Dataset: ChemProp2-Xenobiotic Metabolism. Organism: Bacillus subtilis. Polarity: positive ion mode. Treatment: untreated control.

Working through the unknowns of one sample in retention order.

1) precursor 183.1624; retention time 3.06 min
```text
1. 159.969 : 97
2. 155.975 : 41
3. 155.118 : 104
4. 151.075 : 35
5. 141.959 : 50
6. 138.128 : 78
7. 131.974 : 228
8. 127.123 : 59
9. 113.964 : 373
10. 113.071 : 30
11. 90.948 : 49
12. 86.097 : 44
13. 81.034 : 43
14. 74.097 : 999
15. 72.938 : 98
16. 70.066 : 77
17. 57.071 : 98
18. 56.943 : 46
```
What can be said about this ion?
By mass alone: 138.128 C9H16N+, 127.123 C7H15N2+.

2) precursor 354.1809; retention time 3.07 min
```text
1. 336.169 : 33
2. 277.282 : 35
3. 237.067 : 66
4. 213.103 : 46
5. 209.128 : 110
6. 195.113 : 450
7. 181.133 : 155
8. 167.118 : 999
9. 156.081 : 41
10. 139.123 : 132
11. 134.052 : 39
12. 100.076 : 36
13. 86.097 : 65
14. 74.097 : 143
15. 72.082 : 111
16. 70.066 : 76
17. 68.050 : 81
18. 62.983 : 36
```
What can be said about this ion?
Best ion formula, uncertain: C20H24N3O3+. Estimated probability 0.69.
Peaks: 237.067 = C14H9N2O2+ | 213.103 = C13H13N2O+ | 209.128 = C11H17N2O2+ | 195.113 = C10H15N2O2+ | 181.133 = C10H17N2O+ | 167.118 = C9H15N2O+ | 156.081 = C11H10N+ | 139.123 = C8H15N2+ | 86.097 = C5H12N+ | 74.097 = C4H12N+ | 72.082 = C4H10N+ | 70.066 = C4H8N+ | 68.050 = C4H6N+

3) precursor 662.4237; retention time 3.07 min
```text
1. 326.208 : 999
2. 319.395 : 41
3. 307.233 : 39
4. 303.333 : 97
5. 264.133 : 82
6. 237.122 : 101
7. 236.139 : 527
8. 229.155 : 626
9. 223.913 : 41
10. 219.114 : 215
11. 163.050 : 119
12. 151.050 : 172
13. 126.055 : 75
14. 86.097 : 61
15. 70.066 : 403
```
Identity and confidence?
By mass alone: 163.050 C8H7N2O2+, 126.055 C6H8NO2+, 86.097 C5H12N+, 70.066 C4H8N+. Commonly read as 70.066 (proline immonium), though other structures fit.

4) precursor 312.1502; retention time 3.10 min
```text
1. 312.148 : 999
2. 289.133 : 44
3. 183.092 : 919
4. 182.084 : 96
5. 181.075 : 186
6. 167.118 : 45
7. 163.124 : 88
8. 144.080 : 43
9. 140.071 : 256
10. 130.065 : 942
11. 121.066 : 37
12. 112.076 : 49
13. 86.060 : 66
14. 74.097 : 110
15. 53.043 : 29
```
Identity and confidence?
Tentative formulas, best first: C21H18N3+ (54% of fragment height). By mass alone: 163.124 C10H15N2+, 130.065 C9H8N+, 112.076 C6H10NO+, 86.060 C4H8NO+, 74.097 C4H12N+. Commonly read as 130.065 (indole methylene), though other structures fit.

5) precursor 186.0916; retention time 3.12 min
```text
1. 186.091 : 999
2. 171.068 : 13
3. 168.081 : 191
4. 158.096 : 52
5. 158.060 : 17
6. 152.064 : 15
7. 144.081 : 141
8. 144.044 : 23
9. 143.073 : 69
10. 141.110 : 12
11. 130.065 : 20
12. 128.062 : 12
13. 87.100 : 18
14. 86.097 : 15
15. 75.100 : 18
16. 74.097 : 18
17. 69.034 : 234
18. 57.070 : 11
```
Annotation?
Ion C12H12NO+, likely [M+H]+ of C12H11NO; structure open. Estimated probability 0.86.
Candidates for C12H11NO [M+H]+, with the chance of each: N-(2-ethynylphenyl)but-2-enamide, C#Cc1ccccc1NC(=O)C=CC (0.05) | 1-(1H-indol-3-yl)but-2-en-1-one, CC=CC(=O)c1c[nH]c2ccccc12 (0.05) | other (0.90)
Peaks: 186.091 = C12H12NO+ (precursor) | 168.081 = C12H10N+ | 158.096 = C11H12N+ | 158.060 = C10H8NO+ | 144.081 = C10H10N+ | 144.044 = C9H6NO+ | 143.073 = C10H9N+• | 130.065 = C9H8N+ | 69.034 = C4H5O+

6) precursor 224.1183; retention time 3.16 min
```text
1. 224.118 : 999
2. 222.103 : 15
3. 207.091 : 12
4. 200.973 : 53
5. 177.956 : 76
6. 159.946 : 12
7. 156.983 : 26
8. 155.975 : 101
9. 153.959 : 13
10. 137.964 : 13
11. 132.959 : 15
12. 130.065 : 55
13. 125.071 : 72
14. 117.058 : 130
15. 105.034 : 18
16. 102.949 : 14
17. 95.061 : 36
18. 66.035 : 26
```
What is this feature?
Composition C14H14N3+; not identified further.

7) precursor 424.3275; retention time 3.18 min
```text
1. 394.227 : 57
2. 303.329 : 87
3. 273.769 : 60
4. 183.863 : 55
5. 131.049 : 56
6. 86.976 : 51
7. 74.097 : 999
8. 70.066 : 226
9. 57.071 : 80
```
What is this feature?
Best ion formula, uncertain: C21H46NO7+. This ion alone may not settle the call. Estimated probability 0.73.
Peaks: 131.049 = C9H7O+ | 74.097 = C4H12N+ | 70.066 = C4H8N+ | 57.071 = C4H9+

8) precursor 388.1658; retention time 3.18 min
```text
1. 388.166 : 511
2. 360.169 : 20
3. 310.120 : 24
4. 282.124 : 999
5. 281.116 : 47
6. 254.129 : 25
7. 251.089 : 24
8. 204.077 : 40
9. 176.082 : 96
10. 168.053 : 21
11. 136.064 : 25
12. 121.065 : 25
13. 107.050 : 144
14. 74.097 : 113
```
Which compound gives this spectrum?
Best ion formula, uncertain: C23H22N3O3+. Estimated probability 0.83.
Peaks: 388.166 = C23H22N3O3+ (precursor) | 282.124 = C16H16N3O2+ | 204.077 = C10H10N3O2+ | 176.082 = C9H10N3O+ | 107.050 = C7H7O+ | 74.097 = C4H12N+
